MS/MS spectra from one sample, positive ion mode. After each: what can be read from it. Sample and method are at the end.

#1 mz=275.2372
(275.237,100) = precursor
(257.227,26) = C19H29+ (H2O lost)
(95.086,9) = C7H11+ (C12H20O lost)
(163.148,9) = C12H19+ (C7H12O lost)
(93.070,9) = C7H9+ (C12H22O lost)
(109.101,9) = C8H13+ (C11H18O lost)
(159.118,8) = C12H15+ (C7H16O lost)
(133.101,8) = C10H13+ (C9H18O lost)
(257.187,8)
(123.117,8) = C9H15+ (C10H16O lost)
(173.133,7) = C13H17+ (C6H14O lost)
(161.133,7) = C12H17+ (C7H14O lost)
(156.957,6)
(215.181,6)
-> Tentatively the lipid FA 19:3 (C19H32O2, [M+H-H2O]+). Estimated probability 0.53. Retention 5.3 min.

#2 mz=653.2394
(147.044,100) = C9H7O2+
(137.060,23) = C8H9O2+
(119.049,12) = C8H7O+
(201.091,12) = C13H13O2+
(131.049,7) = C9H7O+
(169.065,7) = C12H9O+
(121.029,6) = C7H5O2+
(325.143,6) = C20H21O4+
(107.049,5) = C7H7O+
(91.054,3)
(293.117,2)
(175.076,2)
-> Best ion formula, uncertain: C38H37O10+. Estimated probability 0.75. Retention 4.7 min.

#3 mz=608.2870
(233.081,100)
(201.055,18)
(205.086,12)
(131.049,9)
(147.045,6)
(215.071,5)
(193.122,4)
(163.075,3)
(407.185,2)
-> Ranked ion formulas (unconfirmed): C34H42NO9+, score 0.37. Retention 4.9 min.

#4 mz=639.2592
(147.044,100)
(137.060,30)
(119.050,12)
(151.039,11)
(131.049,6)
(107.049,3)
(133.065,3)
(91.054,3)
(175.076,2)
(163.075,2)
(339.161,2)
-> Ranked ion formulas (unconfirmed): C38H39O9+, score 0.65. If right, neutral C38H38O9, [M+H]+. Under C38H39O9+: fragments: 151.039 C8H7O3+, 147.044 C9H7O2+, 137.060 C8H9O2+, 131.049 C9H7O+, 119.050 C8H7O+. Retention 4.8 min.

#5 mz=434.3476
(399.311,100) = C23H43O5+ (H2O + NH3 lost)
(381.300,90) = C23H41O4+ (2 H2O + NH3 lost)
(343.285,42) = C20H39O4+ (C3H9NO2 lost)
(95.086,25) = C7H11+
(81.070,21) = C6H9+
(109.101,16) = C8H13+
(135.117,14) = C10H15+
(97.101,14) = C7H13+
(121.101,13) = C9H13+
(83.086,13) = C6H11+
(307.263,12) = C20H35O2+ (C3H13NO4 lost)
(261.258,10)
(149.133,10) = C11H17+
(85.102,8) = C6H13+
-> Likely the lipid MG 20:1;O2 (C23H44O6, [M+NH4]+). Estimated probability 0.84. Retention 5.3 min.

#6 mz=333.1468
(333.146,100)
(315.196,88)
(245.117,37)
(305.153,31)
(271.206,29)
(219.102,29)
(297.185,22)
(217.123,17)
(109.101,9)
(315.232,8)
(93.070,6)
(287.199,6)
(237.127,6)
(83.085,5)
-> Ion formula C20H22NaO3+; adduct and structure open. Another ion of the same compound would help confirm this. Retention 5.2 min.

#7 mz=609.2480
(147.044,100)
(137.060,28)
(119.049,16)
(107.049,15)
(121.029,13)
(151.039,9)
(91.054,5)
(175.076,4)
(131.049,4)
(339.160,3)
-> Ranked ion formulas (unconfirmed): C37H37O8+, score 0.52. If right, neutral C37H36O8, [M+H]+. Under C37H37O8+: assigned ions: 151.039 C8H7O3+, 147.044 C9H7O2+, 137.060 C8H9O2+, 121.029 C7H5O2+, 119.049 C8H7O+, 107.049 C7H7O+, 91.054 C7H7+. Retention 4.7 min.

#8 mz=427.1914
(107.049,100) = C7H7O+
(137.060,76) = C8H9O2+
(229.086,12) = C14H13O3+ (C14H14O lost)
(133.065,8) = C9H9O+
(267.102,7) = C17H15O3+ (C11H12O lost)
(279.102,6) = C18H15O3+ (C10H12O lost)
(131.049,6) = C9H7O+
(427.193,5) = precursor
(333.148,5) = C22H21O3+ (C6H6O lost)
(175.076,5) = C11H11O2+
(199.076,5) = C13H11O2+
(187.075,5) = C12H11O2+
(159.081,3)
(145.065,2)
-> Best ion formula, uncertain: C28H27O4+. Estimated probability 0.62. Retention 4.8 min.

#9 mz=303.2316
(303.231,100) = precursor
(267.174,60)
(285.220,43) = C20H29O+ (H2O lost)
(189.091,31) = C12H13O2+ (C8H18 lost)
(285.184,25)
(225.164,24) = C17H21+ (C3H10O2 lost)
(207.101,23)
(225.128,19)
(207.117,18)
(183.117,17)
(197.133,14)
(161.096,13) = C11H13O+ (C9H18O lost)
(133.101,12) = C10H13+ (C10H18O2 lost)
(109.101,12) = C8H13+ (C12H18O2 lost)
-> Ion formula C20H31O2+; adduct and structure open. Estimated probability 0.98. Retention 5.1 min.

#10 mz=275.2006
(275.201,100) = precursor
(199.112,48)
(119.086,28) = C9H11+ (C9H16O2 lost)
(133.101,25) = C10H13+ (C8H14O2 lost)
(147.117,22) = C11H15+ (C7H12O2 lost)
(257.189,21) = C18H25O+ (H2O lost)
(105.070,21) = C8H9+ (C10H18O2 lost)
(189.128,18) = C13H17O+ (C5H10O lost)
(159.117,18) = C12H15+ (C6H12O2 lost)
(91.054,16) = C7H7+ (C11H20O2 lost)
(257.154,16)
(81.070,14) = C6H9+ (C12H18O2 lost)
(161.132,13) = C12H17+ (C6H10O2 lost)
(145.101,7) = C11H13+ (C7H14O2 lost)
-> Ion formula C18H27O2+; adduct and structure open. Estimated probability 1.00. Retention 4.8 min.

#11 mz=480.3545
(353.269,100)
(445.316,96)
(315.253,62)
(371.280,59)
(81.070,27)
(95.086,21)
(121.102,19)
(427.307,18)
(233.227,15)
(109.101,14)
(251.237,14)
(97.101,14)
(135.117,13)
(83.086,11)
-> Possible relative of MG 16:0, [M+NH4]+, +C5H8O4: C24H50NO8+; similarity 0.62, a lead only. Ranked ion formulas (unconfirmed): C24H50NO8+, score 0.38. Losses from the precursor: H2O + NH3 to 445.316. Fragments with one fitting formula: 135.117 C10H15+, 121.102 C9H13+, 109.101 C8H13+, 97.101 C7H13+, 95.086 C7H11+, 83.086 C6H11+, 81.070 C6H9+. Retention 4.9 min.

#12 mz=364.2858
(251.180,100) = C19H23+ (C3H15NO3 lost)
(301.218,46)
(269.190,46) = C19H25O+ (C3H13NO2 lost)
(149.096,19) = C10H13O+
(319.230,12)
(246.810,11)
(299.294,10)
(182.049,10)
(109.102,9) = C8H13+
(81.070,9) = C6H9+
(107.085,9) = C8H11+
(78.058,8)
-> Best ion formula, uncertain: C22H38NO3+. Estimated probability 0.79. Retention 5.2 min.

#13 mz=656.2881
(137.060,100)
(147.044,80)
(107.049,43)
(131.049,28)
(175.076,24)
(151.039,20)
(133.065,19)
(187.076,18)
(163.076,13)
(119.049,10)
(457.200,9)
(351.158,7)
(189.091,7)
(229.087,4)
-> Ranked ion formulas (unconfirmed): C38H42NO9+, score 0.12. Fragments with one fitting formula: 107.049 C7H7O+. Retention 4.9 min.

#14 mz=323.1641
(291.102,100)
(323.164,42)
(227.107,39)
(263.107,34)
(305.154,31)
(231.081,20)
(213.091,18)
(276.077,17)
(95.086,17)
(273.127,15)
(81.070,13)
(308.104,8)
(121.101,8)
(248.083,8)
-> Losses from the precursor: H2O to 305.154. Fragments with one fitting formula: 121.101 C9H13+, 95.086 C7H11+, 81.070 C6H9+. Retention 4.9 min.

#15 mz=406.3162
(371.280,100) = C21H39O5+ (H2O + NH3 lost)
(353.269,84) = C21H37O4+ (2 H2O + NH3 lost)
(315.254,50) = C18H35O4+ (C3H9NO2 lost)
(109.101,22) = C8H13+
(233.226,21)
(279.232,21) = C18H31O2+ (C3H13NO4 lost)
(81.070,11) = C6H9+
(95.086,11) = C7H11+
(83.086,10) = C6H11+
(135.117,10) = C10H15+
(251.238,9)
(139.112,9) = C9H15O+
(121.101,8) = C9H13+
(97.101,8) = C7H13+
-> Tentatively the lipid MG 18:1;O2 (C21H40O6, [M+NH4]+). Estimated probability 0.82. Retention 5.1 min.

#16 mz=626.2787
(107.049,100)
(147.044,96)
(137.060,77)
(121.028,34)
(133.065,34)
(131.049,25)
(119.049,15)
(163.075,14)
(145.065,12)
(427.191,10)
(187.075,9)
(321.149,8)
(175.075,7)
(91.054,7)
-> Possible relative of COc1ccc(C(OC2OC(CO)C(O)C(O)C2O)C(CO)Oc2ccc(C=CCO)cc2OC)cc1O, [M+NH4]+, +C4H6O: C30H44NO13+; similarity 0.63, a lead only. Fragments with one fitting formula: 107.049 C7H7O+, 91.054 C7H7+. Retention 4.8 min.

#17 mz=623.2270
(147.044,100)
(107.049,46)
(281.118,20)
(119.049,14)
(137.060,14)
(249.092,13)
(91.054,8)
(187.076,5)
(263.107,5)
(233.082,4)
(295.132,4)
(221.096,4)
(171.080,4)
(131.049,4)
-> Ranked ion formulas (unconfirmed): C37H35O9+, score 0.42; C23H40N2NaO16+, score 0.10. Fragments with one fitting formula: 107.049 C7H7O+, 91.054 C7H7+. Retention 4.7 min.

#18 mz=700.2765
(137.060,100) = C8H9O2+
(161.060,73) = C10H9O2+
(519.202,39) = C30H31O8+ (C9H11NO3 lost)
(147.044,35) = C9H7O2+
(163.076,24) = C10H11O2+
(297.112,23) = C18H17O4+
(291.102,15) = C19H15O3+
(299.128,12) = C18H19O4+
(175.075,12) = C11H11O2+
(131.049,10) = C9H7O+
(501.193,9) = C30H29O7+ (C9H13NO4 lost)
(265.087,9) = C17H13O3+
(323.127,7) = C20H19O4+
(469.165,6) = C29H25O6+
-> Best ion formula, uncertain: C39H42NO11+. Estimated probability 0.62. Retention 4.7 min.

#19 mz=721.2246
(721.226,100) = precursor
(159.042,28) = C8H8NaO2+
(557.177,25) = C30H30NaO9+ (C9H8O3 lost)
(147.044,12) = C9H7O2+
(422.743,7)
(336.363,5)
(472.813,5)
(479.814,5)
(125.064,5)
(237.756,5)
(241.118,5)
-> Best ion formula, uncertain: C39H38NaO12+. Another ion of the same compound would help confirm this. Estimated probability 0.65. Retention 4.7 min.

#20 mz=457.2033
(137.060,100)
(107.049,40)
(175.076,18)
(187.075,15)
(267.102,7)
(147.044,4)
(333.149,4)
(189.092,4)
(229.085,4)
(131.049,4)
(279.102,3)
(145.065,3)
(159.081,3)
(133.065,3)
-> Ranked ion formulas (unconfirmed): C29H29O5+, score 0.18. Fragments with one fitting formula: 107.049 C7H7O+. Retention 4.9 min.

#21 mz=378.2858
(343.248,100) = C19H35O5+ (H2O + NH3 lost)
(325.238,84) = C19H33O4+ (2 H2O + NH3 lost)
(287.222,59) = C16H31O4+ (C3H9NO2 lost)
(95.086,16) = C7H11+
(81.070,15) = C6H9+
(205.196,15) = C15H25+ (C4H15NO6 lost)
(109.101,15) = C8H13+
(223.206,14)
(135.117,13) = C10H15+
(121.101,12) = C9H13+
(123.117,10) = C9H15+
(149.133,10) = C11H17+
(83.086,10) = C6H11+
(97.101,8) = C7H13+
-> Tentatively the lipid MG 16:1;O2 (C19H36O6, [M+NH4]+). Estimated probability 0.56. Retention 4.8 min.

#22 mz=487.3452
(251.165,100) = C15H23O3+
(233.154,88) = C15H21O2+
(469.334,53) = C30H45O4+ (H2O lost)
(487.341,49) = precursor
(147.044,42) = C9H7O2+
(451.318,29)
(145.101,23) = C11H13+
(187.148,21) = C14H19+
(121.101,19) = C9H13+
(107.086,17) = C8H11+
(95.086,17) = C7H11+
(217.159,16) = C15H21O+
(133.101,15) = C10H13+
(81.070,15) = C6H9+
-> Likely formula C30H46O5 ([M+H]+, ion C30H47O5+). Estimated probability 0.85. Retention 5.3 min.

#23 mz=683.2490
(137.060,100) = C8H9O2+
(161.060,91) = C10H9O2+
(147.044,57) = C9H7O2+
(297.112,47) = C18H17O4+
(265.086,25) = C17H13O3+
(395.149,21) = C23H23O6+
(519.201,19) = C30H31O8+ (C9H8O3 lost)
(163.075,15) = C10H11O2+
(131.049,14) = C9H7O+
(175.076,14) = C11H11O2+
(119.049,11) = C8H7O+
(291.101,9) = C19H15O3+
(133.065,8) = C9H9O+
(105.070,8) = C8H9+
-> Likely formula C39H38O11 ([M+H]+, ion C39H39O11+). Estimated probability 0.72. Retention 4.7 min.

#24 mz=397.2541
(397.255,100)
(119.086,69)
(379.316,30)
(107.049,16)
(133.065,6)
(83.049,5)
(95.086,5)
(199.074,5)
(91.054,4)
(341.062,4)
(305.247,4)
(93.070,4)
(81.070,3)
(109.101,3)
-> Fragments with one fitting formula: 119.086 C9H11+, 107.049 C7H7O+, 95.086 C7H11+, 93.070 C7H9+, 91.054 C7H7+, 83.049 C5H7O+. Retention 5.2 min.

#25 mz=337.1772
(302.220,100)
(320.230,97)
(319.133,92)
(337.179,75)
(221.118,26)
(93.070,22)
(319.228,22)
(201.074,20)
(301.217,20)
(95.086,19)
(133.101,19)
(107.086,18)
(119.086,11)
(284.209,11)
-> Best ion formula, uncertain: C20H26NaO3+. Another ion of the same compound would help confirm this. Retention 5.1 min.

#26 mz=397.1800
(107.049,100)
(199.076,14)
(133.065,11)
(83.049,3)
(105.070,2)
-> Ranked ion formulas (unconfirmed): C27H25O3+, score 0.79. Under C27H25O3+: main product ions: 199.076 C13H11O2+, 133.065 C9H9O+, 107.049 C7H7O+. Retention 4.8 min.

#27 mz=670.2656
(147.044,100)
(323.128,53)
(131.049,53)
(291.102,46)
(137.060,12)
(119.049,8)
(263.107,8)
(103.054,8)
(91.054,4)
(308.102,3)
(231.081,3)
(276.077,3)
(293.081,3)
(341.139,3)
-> Ranked ion formulas (unconfirmed): C38H40NO10+, score 0.39; C26H44N3O17+, score 0.11. Fragments with one fitting formula: 103.054 C8H7+. Retention 5.0 min.

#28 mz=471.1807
(131.049,100) = C9H7O+
(291.102,33) = C19H15O3+ (C10H12O3 lost)
(323.128,29) = C20H19O4+ (C9H8O2 lost)
(103.054,22) = C8H7+
(263.106,8) = C18H15O2+
(231.081,4) = C17H11O+
(248.084,4)
(276.078,3)
(293.082,3)
(308.105,3)
(259.075,3)
-> Best ion formula, uncertain: C29H27O6+. Estimated probability 0.51. Retention 5.0 min.

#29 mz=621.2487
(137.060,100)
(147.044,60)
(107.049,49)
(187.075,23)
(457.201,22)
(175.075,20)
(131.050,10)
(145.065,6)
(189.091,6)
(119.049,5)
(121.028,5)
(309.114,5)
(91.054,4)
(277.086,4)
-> Ranked ion formulas (unconfirmed): C38H37O8+, score 0.51. If right, neutral C38H36O8, [M+H]+. Under C38H37O8+: peaks explained: 457.201 C29H29O5+, 309.114 C19H17O4+, 189.091 C12H13O2+, 187.075 C12H11O2+, 175.075 C11H11O2+, 147.044 C9H7O2+, 145.065 C10H9O+, 137.060 C8H9O2+, 131.050 C9H7O+, 121.028 C7H5O2+, 119.049 C8H7O+, 107.049 C7H7O+. Retention 4.7 min.

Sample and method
Sample origin: Cucumis melo
Mass spectrometer: Q Exactive
This injection: treatment: Bacillus FZB42; material: root
Title: bacterized plants
Accession: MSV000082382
